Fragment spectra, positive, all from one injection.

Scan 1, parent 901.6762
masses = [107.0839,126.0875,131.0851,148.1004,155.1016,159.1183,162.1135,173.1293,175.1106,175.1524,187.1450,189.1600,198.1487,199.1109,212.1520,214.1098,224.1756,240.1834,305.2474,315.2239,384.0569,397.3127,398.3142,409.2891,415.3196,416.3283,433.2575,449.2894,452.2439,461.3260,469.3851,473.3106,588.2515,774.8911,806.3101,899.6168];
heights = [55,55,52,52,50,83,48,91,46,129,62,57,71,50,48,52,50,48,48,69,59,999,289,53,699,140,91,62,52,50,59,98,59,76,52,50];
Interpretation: Ion formula C54H93O10+; adduct and structure open. tR 261 s.

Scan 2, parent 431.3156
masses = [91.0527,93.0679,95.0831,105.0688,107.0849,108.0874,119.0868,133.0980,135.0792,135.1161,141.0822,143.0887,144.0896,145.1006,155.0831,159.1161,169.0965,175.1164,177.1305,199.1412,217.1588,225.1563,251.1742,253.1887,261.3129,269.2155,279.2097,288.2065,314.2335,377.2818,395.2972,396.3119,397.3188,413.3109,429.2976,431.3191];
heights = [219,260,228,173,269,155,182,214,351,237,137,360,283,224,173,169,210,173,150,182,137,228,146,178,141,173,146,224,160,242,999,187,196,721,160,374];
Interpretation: Ion formula C27H43O4+; adduct and structure open. tR 240 s.

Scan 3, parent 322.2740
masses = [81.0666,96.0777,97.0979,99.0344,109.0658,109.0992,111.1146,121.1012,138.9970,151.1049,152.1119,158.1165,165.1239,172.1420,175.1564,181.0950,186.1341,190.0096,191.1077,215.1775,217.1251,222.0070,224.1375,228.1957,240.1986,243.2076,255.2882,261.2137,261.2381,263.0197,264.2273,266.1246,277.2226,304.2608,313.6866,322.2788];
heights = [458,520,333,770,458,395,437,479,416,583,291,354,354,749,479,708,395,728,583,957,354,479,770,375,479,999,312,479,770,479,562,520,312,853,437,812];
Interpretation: Ion formula C20H36NO2+; adduct and structure open. Some main peaks are unassigned, so the spectrum may be mixed. tR 304 s.

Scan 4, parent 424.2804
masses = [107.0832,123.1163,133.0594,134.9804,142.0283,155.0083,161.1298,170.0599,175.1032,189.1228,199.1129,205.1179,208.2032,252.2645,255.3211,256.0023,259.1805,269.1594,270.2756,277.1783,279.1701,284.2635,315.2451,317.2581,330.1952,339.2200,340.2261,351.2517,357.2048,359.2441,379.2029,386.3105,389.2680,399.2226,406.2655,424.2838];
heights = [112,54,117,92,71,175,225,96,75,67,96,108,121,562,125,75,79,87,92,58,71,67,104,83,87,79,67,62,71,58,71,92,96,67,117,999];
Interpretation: Best ion formula, uncertain: C20H43NO6P+. This scan alone may not settle the call. tR 278 s.

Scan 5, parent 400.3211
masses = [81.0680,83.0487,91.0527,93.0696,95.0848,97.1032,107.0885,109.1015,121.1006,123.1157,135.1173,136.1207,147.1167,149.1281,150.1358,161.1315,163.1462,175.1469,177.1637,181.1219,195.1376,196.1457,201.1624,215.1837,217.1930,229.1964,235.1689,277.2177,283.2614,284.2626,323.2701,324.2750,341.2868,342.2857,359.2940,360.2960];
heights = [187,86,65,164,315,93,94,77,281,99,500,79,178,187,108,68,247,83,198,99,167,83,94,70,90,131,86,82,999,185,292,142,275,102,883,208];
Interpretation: Best ion formula, uncertain: C26H42NO2+. (p = 0.56). tR 315 s.
Structure candidates for C26H43NO3 [M+H-H2O]+, most likely first: CC(=O)NC1CCC2(C)C(CCC3C2CCC2(C)C(C(C)CCC(=O)O)CCC32)C1: 0.16; not listed: 0.84
Peaks: 83.0487: C5H7O+; 93.0696: C7H9+; 95.0848: C7H11+; 109.1015: C8H13+; 121.1006: C9H13+; 123.1157: C9H15+; 135.1173: C10H15+; 147.1167: C11H15+; 161.1315: C12H17+; 175.1469: C13H19+; 177.1637: C13H21+; 181.1219: C11H17O2+; 195.1376: C12H19O2+; 201.1624: C15H21+ (C11H21NO2 lost); 217.1930: C16H25+ (C10H17NO2 lost); 235.1689: C15H23O2+ (C11H19N lost); 283.2614: C18H35O2+ (C8H7N lost); 359.2940: C24H39O2+ (C2H3N lost)

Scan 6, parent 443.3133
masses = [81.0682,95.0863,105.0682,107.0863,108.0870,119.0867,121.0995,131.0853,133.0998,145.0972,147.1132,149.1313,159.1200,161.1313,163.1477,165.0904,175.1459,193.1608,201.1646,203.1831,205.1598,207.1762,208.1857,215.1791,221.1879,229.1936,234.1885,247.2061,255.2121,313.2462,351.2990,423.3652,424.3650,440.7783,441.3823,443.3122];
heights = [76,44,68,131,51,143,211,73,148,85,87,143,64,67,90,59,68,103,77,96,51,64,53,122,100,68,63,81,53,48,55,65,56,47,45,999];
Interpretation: Best ion formula, uncertain: C26H44NaO4+. This ion alone may not settle the call. (p = 0.74). tR 337 s.
Peaks: 95.0863: C7H11+; 107.0863: C8H11+; 131.0853: C10H11+; 133.0998: C10H13+; 149.1313: C11H17+; 161.1313: C12H17+; 163.1477: C12H19+; 165.0904: C10H13O2+; 201.1646: C15H21+; 215.1791: C16H23+; 247.2061: C17H27O+ (C9H17NaO3 lost); 443.3122: C26H44NaO4+ precursor

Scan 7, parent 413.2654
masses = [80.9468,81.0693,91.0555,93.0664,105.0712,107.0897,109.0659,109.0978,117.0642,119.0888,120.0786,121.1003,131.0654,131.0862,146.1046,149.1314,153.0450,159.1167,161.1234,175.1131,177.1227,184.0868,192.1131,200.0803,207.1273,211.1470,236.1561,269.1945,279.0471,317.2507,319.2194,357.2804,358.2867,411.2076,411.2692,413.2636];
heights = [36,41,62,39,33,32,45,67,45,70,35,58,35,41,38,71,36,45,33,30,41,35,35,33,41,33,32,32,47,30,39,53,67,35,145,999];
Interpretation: Best ion formula, uncertain: C24H38NaO4+. tR 225 s.

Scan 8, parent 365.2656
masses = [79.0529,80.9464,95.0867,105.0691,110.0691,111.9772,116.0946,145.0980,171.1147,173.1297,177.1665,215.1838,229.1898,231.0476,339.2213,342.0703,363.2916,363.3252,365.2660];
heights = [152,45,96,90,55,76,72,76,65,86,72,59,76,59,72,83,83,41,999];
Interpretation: Best ion formula, uncertain: C20H38NaO4+. This scan alone may not settle the call. tR 320 s.

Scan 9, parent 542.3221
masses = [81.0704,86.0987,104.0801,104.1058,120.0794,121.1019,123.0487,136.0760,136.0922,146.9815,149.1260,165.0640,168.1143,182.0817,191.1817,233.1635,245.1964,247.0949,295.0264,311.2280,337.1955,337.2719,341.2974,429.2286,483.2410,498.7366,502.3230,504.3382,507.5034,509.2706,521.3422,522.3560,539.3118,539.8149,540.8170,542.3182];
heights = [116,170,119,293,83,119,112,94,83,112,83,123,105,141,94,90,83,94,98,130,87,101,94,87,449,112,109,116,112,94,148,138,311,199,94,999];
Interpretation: Ion formula C26H50NNaO7P+; adduct and structure open. This ion alone may not settle the call. tR 275 s.

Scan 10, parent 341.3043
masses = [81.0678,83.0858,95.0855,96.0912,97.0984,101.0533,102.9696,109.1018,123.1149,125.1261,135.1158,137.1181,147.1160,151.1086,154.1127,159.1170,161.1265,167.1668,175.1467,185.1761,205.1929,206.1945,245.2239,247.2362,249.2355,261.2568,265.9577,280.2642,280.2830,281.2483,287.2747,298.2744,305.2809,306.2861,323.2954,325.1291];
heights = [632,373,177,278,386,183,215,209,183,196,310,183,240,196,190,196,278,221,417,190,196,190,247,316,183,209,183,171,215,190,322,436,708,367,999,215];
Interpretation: Ion formula C21H41O3+; adduct and structure open. tR 345 s.

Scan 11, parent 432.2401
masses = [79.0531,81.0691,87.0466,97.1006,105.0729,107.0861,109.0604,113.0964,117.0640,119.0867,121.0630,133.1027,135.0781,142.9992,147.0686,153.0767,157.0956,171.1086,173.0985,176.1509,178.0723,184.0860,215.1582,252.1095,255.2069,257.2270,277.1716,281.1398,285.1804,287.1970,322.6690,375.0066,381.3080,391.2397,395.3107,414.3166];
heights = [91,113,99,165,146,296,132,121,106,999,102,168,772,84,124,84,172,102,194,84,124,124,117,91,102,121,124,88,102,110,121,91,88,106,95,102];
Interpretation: Best ion formula, uncertain: C24H34NO6+. This scan alone may not settle the call. Some main peaks are unassigned, so the spectrum may be mixed. tR 242 s.

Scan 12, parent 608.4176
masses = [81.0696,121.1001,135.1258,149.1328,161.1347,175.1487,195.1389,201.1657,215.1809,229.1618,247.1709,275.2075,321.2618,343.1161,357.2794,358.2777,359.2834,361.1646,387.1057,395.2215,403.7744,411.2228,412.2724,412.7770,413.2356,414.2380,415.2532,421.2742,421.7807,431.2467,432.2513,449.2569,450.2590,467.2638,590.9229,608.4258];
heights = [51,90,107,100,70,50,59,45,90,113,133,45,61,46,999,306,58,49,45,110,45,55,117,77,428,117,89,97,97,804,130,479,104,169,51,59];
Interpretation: By mass alone: 149.1328 C11H17+, 81.0696 C6H9+. tR 253 s.

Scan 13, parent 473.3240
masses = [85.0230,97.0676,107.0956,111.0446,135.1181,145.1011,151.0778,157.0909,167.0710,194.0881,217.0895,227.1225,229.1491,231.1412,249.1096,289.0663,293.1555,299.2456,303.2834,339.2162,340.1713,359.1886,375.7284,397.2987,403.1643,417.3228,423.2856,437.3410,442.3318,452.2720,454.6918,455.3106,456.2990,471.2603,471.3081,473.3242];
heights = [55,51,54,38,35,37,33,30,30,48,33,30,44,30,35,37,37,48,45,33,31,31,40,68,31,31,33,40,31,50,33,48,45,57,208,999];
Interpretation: Losses from the precursor: H2O to 455.3106. By mass alone: 145.1011 C11H13+, 111.0446 C6H7O2+. tR 260 s.

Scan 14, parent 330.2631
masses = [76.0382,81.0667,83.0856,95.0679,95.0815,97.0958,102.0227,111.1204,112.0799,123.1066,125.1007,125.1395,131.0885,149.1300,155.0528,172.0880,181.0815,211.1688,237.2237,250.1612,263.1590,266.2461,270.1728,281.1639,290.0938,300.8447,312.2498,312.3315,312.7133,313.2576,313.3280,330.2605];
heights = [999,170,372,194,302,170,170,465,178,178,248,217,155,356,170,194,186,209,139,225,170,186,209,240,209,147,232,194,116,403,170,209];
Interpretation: C18H36NO4+; most likely C18H35NO4 as [M+H]+. No structure assigned. tR 296 s.

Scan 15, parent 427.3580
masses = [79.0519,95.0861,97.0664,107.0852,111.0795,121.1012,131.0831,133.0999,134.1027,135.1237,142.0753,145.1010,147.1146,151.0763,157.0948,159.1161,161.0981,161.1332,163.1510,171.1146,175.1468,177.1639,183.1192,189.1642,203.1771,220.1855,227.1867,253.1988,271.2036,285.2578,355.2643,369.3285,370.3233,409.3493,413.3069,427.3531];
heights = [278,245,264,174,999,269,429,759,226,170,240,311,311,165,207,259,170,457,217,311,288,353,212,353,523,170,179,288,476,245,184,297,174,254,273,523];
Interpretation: Ion formula C29H47O2+; adduct and structure open. tR 298 s.

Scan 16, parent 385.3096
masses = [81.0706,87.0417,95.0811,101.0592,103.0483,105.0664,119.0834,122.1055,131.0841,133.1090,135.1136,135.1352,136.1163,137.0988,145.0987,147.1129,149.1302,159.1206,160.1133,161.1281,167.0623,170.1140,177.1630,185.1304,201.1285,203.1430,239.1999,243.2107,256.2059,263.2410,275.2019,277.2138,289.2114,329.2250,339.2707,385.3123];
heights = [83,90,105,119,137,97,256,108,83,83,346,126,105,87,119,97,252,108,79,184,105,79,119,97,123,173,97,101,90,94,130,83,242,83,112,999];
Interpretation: By mass alone: 81.0706 C6H9+. tR 335 s.

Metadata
Source: Homo sapiens
MS platform: maXis
Run details: clinical group: liver cirrhosis; extract: methanol-water (1:1); material: feces; method: reverse phase C18, ESI positive, maXis II
Project: twin study
